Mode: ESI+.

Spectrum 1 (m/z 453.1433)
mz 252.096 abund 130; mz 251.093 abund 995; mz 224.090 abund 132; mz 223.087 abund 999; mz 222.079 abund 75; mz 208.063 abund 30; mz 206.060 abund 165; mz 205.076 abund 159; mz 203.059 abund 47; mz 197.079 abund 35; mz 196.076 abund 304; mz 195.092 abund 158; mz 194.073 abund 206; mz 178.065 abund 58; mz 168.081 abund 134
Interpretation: Tentatively CCCCc1nc(Cl)c(C(=O)O)n1Cc1ccc(-c2ccc(O)cc2-c2nn[nH]n2)cc1 or a related isomer (C22H21ClN6O3, [M+H]+). Likely class: Benzene and substituted derivatives. RT 4.0 min.
Candidates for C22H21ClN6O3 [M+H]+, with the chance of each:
CCCCc1nc(Cl)c(C(=O)O)n1Cc1ccc(-c2ccccc2-c2nn[nH]n2)c(O)c1 (in silico), p=9%
CCCCc1nc(Cl)c(C(=O)O)n1Cc1ccc(-c2ccc(O)cc2-c2nn[nH]n2)cc1, p=8%
CCCCc1nc(Cl)c(C(=O)O)n1Cc1ccc(-c2cc(O)ccc2-c2nn[nH]n2)cc1 (in silico), p=4%
none of these, p=79%
Peak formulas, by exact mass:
251.093 C14H11N4O+
223.087 C14H11N2O+
222.079 C11H13ClN3+
206.060 C14H8NO+
205.076 C14H9N2+
203.059 C8H12ClN2O2+
196.076 C13H10NO+
195.092 C13H11N2+
194.073 C11H13ClN+
178.065 C13H8N+
168.081 C12H10N+

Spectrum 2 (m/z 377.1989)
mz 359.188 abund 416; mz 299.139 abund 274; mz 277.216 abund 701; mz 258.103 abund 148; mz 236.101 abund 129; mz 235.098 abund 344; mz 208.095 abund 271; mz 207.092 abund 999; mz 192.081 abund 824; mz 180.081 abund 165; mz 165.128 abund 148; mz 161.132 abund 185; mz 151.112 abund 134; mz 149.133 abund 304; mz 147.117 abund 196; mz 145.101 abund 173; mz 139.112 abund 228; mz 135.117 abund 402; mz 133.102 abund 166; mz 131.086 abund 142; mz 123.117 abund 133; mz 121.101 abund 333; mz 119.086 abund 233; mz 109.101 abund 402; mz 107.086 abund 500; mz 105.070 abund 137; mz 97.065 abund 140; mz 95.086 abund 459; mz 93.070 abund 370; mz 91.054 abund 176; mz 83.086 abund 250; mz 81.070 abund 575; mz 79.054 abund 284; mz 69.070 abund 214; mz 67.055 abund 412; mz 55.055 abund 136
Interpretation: Best ion formula, uncertain: C18H33O6S+. Another ion of the same compound would help confirm this. RT 4.0 min.
Peak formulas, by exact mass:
277.216 C18H29O2+
165.128 C11H17O+
161.132 C12H17+
151.112 C10H15O+
149.133 C11H17+
147.117 C11H15+
145.101 C11H13+
139.112 C9H15O+
135.117 C10H15+
133.102 C10H13+
131.086 C10H11+
123.117 C9H15+
121.101 C9H13+
119.086 C9H11+
109.101 C8H13+
107.086 C8H11+
105.070 C8H9+
97.065 C6H9O+
95.086 C7H11+
93.070 C7H9+
91.054 C7H7+
83.086 C6H11+
81.070 C6H9+
79.054 C6H7+
69.070 C5H9+
67.055 C5H7+
55.055 C4H7+

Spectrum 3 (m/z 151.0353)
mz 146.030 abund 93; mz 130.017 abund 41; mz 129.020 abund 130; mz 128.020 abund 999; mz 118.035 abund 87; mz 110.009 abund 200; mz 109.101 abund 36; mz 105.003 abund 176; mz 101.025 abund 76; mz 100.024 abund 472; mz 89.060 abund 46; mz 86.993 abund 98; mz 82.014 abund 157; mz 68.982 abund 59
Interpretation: Likely magnesium adduct ion: MgC5H7N2O2+. RT 4.0 min.

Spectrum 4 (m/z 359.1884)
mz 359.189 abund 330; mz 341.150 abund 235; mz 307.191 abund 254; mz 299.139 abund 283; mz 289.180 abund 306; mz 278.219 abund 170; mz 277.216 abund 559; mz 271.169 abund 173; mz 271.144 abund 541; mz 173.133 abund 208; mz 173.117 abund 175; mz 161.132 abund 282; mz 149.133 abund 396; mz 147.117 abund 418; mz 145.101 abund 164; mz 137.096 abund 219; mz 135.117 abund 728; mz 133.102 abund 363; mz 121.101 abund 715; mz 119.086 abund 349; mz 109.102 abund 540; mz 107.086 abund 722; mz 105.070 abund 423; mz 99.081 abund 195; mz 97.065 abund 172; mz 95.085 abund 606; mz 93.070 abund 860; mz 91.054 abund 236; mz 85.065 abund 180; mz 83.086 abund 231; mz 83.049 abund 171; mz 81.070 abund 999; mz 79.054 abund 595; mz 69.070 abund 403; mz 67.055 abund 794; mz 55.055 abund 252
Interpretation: Formula candidates: C21H28ClN2O+ (score 0.17, explains 82%). By mass alone: 173.133 C13H17+, 173.117 C9H17O3+, 161.132 C12H17+, 149.133 C11H17+, 147.117 C11H15+, 145.101 C11H13+, 137.096 C9H13O+, 135.117 C10H15+, 133.102 C10H13+, 121.101 C9H13+, 119.086 C9H11+, 109.102 C8H13+, 107.086 C8H11+, 105.070 C8H9+, 99.081 C6H11O+, 97.065 C6H9O+, 95.085 C7H11+, 93.070 C7H9+, 91.054 C7H7+, 85.065 C5H9O+, 83.086 C6H11+, 83.049 C5H7O+, 81.070 C6H9+, 79.054 C6H7+, 69.070 C5H9+, 67.055 C5H7+, 55.055 C4H7+. Possible markers: 91.054 (benzyl or tropylium). RT 4.0 min.

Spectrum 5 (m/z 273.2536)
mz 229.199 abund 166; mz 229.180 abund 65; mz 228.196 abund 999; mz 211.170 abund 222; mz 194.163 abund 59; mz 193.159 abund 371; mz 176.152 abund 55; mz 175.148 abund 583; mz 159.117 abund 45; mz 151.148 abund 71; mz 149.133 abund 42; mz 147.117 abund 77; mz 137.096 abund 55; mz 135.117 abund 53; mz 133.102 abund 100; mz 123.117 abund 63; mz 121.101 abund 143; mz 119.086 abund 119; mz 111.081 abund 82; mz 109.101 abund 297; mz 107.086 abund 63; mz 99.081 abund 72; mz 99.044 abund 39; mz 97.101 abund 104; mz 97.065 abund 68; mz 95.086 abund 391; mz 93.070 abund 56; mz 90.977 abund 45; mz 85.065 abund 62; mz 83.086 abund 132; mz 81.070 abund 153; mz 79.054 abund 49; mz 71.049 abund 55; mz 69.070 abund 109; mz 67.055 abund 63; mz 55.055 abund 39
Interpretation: Formula candidates: C15H33N2O2+ (score 0.16, explains 67%). Precursor loses C2H7N to 228.196. By mass alone: 151.148 C11H19+, 123.117 C9H15+, 109.101 C8H13+, 99.081 C6H11O+, 97.101 C7H13+, 95.086 C7H11+, 85.065 C5H9O+, 83.086 C6H11+, 81.070 C6H9+, 71.049 C4H7O+, 69.070 C5H9+, 67.055 C5H7+. RT 4.0 min.

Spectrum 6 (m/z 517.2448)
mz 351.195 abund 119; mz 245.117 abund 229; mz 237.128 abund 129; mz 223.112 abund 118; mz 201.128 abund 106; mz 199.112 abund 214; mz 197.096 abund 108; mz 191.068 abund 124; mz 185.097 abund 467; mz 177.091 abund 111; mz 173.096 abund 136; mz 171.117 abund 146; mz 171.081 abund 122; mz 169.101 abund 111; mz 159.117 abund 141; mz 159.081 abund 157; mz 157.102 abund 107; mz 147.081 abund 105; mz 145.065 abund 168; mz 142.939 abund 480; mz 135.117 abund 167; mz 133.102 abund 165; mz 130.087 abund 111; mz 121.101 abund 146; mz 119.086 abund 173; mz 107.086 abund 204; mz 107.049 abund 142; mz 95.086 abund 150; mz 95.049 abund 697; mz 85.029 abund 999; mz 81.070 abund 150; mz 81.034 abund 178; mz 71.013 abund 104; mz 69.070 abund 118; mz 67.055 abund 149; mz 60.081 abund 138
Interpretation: Ion C28H37O9+, likely [M+H]+ of C28H36O9; structure open. This scan alone may not settle the call. RT 4.0 min.
Peak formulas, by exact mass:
351.195 C23H27O3+
245.117 C15H17O3+
237.128 C17H17O+
223.112 C16H15O+
201.128 C14H17O+
199.112 C14H15O+
197.096 C14H13O+
185.097 C13H13O+
177.091 C11H13O2+
173.096 C12H13O+
171.117 C13H15+
171.081 C12H11O+
169.101 C13H13+
159.117 C12H15+
159.081 C11H11O+
157.102 C12H13+
147.081 C10H11O+
145.065 C10H9O+
135.117 C10H15+
133.102 C10H13+
121.101 C9H13+
119.086 C9H11+
107.086 C8H11+
107.049 C7H7O+
95.086 C7H11+
95.049 C6H7O+
85.029 C4H5O2+
81.070 C6H9+
81.034 C5H5O+
71.013 C3H3O2+
69.070 C5H9+
67.055 C5H7+

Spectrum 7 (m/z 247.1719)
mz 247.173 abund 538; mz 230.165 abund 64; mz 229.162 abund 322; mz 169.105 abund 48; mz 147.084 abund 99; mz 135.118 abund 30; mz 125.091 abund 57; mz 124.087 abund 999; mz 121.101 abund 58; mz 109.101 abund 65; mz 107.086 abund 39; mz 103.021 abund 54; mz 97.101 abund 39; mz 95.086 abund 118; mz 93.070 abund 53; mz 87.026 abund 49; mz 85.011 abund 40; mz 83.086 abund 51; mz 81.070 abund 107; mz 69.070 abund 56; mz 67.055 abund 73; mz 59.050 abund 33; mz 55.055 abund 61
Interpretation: Possibly a dimer of the ion at 124.087. Precursor loses H2O to 229.162. By mass alone: 83.086 C6H11+, 69.070 C5H9+, 55.055 C4H7+. RT 4.0 min.

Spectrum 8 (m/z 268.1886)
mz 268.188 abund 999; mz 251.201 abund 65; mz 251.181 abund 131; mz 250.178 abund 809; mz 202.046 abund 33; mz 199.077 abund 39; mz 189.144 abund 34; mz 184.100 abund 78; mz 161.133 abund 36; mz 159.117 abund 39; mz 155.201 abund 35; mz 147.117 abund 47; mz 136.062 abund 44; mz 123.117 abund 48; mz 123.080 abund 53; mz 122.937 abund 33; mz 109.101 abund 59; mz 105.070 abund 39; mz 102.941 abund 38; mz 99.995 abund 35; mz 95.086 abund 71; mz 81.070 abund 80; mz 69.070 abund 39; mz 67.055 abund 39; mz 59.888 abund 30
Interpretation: Formula candidates: C13H27NNaO3+ (score 0.16, explains 64%). Precursor loses H2O to 250.178. By mass alone: 147.117 C11H15+, 136.062 C5H6N5+. RT 4.1 min.

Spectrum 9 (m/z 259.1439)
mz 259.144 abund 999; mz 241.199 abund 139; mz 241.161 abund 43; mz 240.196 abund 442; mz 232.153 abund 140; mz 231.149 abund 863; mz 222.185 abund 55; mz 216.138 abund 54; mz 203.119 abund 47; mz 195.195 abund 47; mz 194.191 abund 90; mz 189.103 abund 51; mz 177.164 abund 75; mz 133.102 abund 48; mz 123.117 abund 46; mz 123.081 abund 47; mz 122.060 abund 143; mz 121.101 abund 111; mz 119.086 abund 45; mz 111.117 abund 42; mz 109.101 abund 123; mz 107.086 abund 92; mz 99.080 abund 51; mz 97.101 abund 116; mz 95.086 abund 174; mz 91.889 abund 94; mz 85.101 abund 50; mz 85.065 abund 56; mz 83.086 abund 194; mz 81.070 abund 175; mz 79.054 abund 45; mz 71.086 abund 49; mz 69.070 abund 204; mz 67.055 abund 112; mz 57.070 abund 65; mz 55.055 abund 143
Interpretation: Best ion formula, uncertain: C15H19N2O2+. RT 4.1 min.
Peak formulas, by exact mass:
259.144 C15H19N2O2+ precursor
231.149 C14H19N2O+
216.138 C14H18NO+
203.119 C12H15N2O+
189.103 C11H13N2O+
133.102 C10H13+
123.117 C9H15+
123.081 C8H11O+
122.060 C7H8NO+
121.101 C9H13+
119.086 C9H11+
111.117 C8H15+
109.101 C8H13+
107.086 C8H11+
99.080 C6H11O+
97.101 C7H13+
95.086 C7H11+
85.101 C6H13+
85.065 C5H9O+
83.086 C6H11+
81.070 C6H9+
79.054 C6H7+
71.086 C5H11+
69.070 C5H9+
67.055 C5H7+
57.070 C4H9+
55.055 C4H7+

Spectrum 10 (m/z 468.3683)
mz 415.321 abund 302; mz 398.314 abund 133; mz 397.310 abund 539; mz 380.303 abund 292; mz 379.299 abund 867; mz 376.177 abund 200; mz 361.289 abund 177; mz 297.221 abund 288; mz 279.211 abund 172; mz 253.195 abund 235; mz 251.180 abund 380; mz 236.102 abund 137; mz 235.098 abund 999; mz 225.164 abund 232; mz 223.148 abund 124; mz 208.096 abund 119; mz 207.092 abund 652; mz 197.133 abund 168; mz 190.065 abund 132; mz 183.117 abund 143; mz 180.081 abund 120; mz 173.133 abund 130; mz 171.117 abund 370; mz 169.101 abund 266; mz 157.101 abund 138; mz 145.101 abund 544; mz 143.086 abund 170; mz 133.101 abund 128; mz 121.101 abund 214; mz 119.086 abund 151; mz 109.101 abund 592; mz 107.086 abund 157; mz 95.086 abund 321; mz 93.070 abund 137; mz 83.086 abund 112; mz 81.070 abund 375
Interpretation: Ion C27H50NO5+, likely [M+NH4]+ of C27H46O5; structure open. RT 4.1 min.
Peak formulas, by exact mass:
415.321 C27H43O3+
397.310 C27H41O2+
379.299 C27H39O+
253.195 C19H25+
251.180 C19H23+
225.164 C17H21+
223.148 C17H19+
197.133 C15H17+
183.117 C14H15+
180.081 C13H10N+
173.133 C13H17+
171.117 C13H15+
169.101 C13H13+
157.101 C12H13+
145.101 C11H13+
143.086 C11H11+
133.101 C10H13+
121.101 C9H13+
119.086 C9H11+
109.101 C8H13+
107.086 C8H11+
95.086 C7H11+
93.070 C7H9+
83.086 C6H11+
81.070 C6H9+

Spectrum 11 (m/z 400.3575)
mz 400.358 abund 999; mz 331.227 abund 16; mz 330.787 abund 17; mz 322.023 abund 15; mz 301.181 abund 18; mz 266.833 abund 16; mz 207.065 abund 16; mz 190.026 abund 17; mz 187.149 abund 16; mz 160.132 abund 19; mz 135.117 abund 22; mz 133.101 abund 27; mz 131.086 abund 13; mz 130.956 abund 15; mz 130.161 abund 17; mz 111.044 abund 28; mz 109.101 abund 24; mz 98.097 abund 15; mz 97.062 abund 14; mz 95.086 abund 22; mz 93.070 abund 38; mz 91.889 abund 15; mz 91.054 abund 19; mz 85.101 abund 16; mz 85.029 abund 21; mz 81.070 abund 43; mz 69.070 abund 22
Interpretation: Best ion formula, uncertain: C27H46NO+. RT 4.1 min.
Candidates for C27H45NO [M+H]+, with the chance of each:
CC(C)CCCC(C)C1CCC2C3C(C)CC4NC(=O)C=CC4(C)C3CCC12C, p=14%
CC(C)CCCC(C)C1CCC2C3C(C)C=C4NC(=O)CCC4(C)C3CCC12C, p=10%
CC(C)CCCC(C)C1CCC2C3CCC4CCC5CC4(C=NO5)C3CCC12C, p=9%
CC(C)CCCC(C)C1CCC2C3CCC4CNC(=O)C=CC4(C)C3CCC12C, p=5%
none of these, p=62%
Peak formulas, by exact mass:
400.358 C27H46NO+ precursor
187.149 C14H19+
135.117 C10H15+
133.101 C10H13+
131.086 C10H11+
109.101 C8H13+
98.097 C6H12N+
95.086 C7H11+
93.070 C7H9+
91.054 C7H7+
85.101 C6H13+
81.070 C6H9+
69.070 C5H9+

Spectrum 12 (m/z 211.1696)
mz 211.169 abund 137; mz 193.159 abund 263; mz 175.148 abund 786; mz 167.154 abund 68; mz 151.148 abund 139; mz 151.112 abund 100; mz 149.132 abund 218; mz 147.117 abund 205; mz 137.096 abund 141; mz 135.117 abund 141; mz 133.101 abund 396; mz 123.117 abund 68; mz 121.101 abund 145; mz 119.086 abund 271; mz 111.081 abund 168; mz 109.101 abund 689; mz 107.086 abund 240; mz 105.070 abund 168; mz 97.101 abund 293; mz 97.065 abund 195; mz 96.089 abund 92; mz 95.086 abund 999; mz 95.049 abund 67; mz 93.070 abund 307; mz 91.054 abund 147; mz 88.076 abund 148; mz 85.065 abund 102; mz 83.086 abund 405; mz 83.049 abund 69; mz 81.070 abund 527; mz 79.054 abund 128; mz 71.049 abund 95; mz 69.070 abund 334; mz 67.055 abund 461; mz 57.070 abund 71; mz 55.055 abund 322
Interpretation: Probably FA 13:1;O, C13H24O3, as [M+H-H2O]+. RT 4.1 min.
Peak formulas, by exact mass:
211.169 C13H23O2+ precursor
193.159 C13H21O+
175.148 C13H19+
151.148 C11H19+
151.112 C10H15O+
149.132 C11H17+
147.117 C11H15+
137.096 C9H13O+
135.117 C10H15+
133.101 C10H13+
123.117 C9H15+
121.101 C9H13+
111.081 C7H11O+
109.101 C8H13+
107.086 C8H11+
105.070 C8H9+
97.101 C7H13+
97.065 C6H9O+
95.086 C7H11+
95.049 C6H7O+
93.070 C7H9+
91.054 C7H7+
85.065 C5H9O+
83.086 C6H11+
83.049 C5H7O+
81.070 C6H9+
79.054 C6H7+
71.049 C4H7O+
69.070 C5H9+
67.055 C5H7+
57.070 C4H9+
55.055 C4H7+

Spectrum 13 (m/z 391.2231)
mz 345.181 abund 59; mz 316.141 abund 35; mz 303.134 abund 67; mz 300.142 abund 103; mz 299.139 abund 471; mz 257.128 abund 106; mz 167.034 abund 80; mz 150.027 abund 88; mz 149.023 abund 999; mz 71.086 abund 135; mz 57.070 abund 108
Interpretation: Formula candidates: C21H31N2O5+ (score 0.21, explains 72%). By mass alone: 71.086 C5H11+, 57.070 C4H9+. RT 4.1 min.

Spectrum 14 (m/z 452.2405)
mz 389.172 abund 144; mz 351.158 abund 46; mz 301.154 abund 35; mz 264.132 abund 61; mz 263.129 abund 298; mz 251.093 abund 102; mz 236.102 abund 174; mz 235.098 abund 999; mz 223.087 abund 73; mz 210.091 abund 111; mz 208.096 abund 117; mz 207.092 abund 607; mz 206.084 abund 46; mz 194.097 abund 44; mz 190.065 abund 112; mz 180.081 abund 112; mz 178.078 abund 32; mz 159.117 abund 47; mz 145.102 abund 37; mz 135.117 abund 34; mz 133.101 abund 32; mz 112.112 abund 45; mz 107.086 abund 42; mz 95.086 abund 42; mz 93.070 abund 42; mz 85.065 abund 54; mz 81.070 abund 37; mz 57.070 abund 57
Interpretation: By mass alone: 85.065 C5H9O+, 57.070 C4H9+. RT 4.1 min.

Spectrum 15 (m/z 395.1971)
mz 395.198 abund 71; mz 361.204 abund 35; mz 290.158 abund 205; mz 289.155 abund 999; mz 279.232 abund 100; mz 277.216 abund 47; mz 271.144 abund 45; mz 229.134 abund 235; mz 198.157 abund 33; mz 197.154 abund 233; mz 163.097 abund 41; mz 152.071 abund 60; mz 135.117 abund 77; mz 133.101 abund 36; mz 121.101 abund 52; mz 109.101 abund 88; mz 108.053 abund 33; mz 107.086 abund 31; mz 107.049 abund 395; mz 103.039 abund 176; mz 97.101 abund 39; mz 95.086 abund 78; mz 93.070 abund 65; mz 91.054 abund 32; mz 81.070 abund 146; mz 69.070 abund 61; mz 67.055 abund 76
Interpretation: Ion C23H27N2O4+, likely [M+H]+ of C23H26N2O4; structure open. RT 4.1 min.
Peak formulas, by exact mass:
395.198 C23H27N2O4+ precursor
289.155 C16H21N2O3+
271.144 C16H19N2O2+
229.134 C14H17N2O+
197.154 C12H21O2+
163.097 C7H15O4+
152.071 C8H10NO2+
135.117 C10H15+
121.101 C9H13+
109.101 C8H13+
107.049 C7H7O+
103.039 C4H7O3+
95.086 C7H11+
93.070 C7H9+
81.070 C6H9+
69.070 C5H9+
67.055 C5H7+

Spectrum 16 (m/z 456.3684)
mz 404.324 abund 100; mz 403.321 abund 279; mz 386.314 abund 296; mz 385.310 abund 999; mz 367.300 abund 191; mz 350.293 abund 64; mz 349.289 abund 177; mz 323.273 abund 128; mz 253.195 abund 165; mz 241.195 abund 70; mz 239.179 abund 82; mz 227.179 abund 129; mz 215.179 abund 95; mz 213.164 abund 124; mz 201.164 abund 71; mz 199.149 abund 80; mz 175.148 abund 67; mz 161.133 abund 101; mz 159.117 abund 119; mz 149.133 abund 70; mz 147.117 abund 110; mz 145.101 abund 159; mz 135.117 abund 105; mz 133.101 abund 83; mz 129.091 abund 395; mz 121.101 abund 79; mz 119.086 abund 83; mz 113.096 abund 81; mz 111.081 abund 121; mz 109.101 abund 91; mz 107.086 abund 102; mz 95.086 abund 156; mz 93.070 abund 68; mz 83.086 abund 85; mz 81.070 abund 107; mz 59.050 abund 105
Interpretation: Tentatively CC(O)C(O)CCC(C)C1CCC2C3C(O)CC4CC(O)CCC4(C)C3CC(O)C12C or a related isomer (C26H46O5, [M+NH4]+). RT 4.2 min.
Candidates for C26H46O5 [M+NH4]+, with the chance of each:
CC(O)C(O)CCC(C)C1CCC2C3C(O)CC4CC(O)CCC4(C)C3CC(O)C12C, p=22%
CC(CCC(O)CCO)C1CCC2C3C(O)CC4CC(O)CCC4(C)C3CC(O)C12C, p=13%
none of these, p=65%
Peak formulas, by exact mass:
403.321 C26H43O3+
385.310 C26H41O2+
367.300 C26H39O+
323.273 C24H35+
241.195 C18H25+
239.179 C18H23+
227.179 C17H23+
215.179 C16H23+
213.164 C16H21+
201.164 C15H21+
199.149 C15H19+
175.148 C13H19+
161.133 C12H17+
159.117 C12H15+
149.133 C11H17+
147.117 C11H15+
145.101 C11H13+
135.117 C10H15+
133.101 C10H13+
129.091 C7H13O2+
121.101 C9H13+
119.086 C9H11+
113.096 C7H13O+
111.081 C7H11O+
109.101 C8H13+
107.086 C8H11+
95.086 C7H11+
93.070 C7H9+
83.086 C6H11+
81.070 C6H9+
59.050 C3H7O+
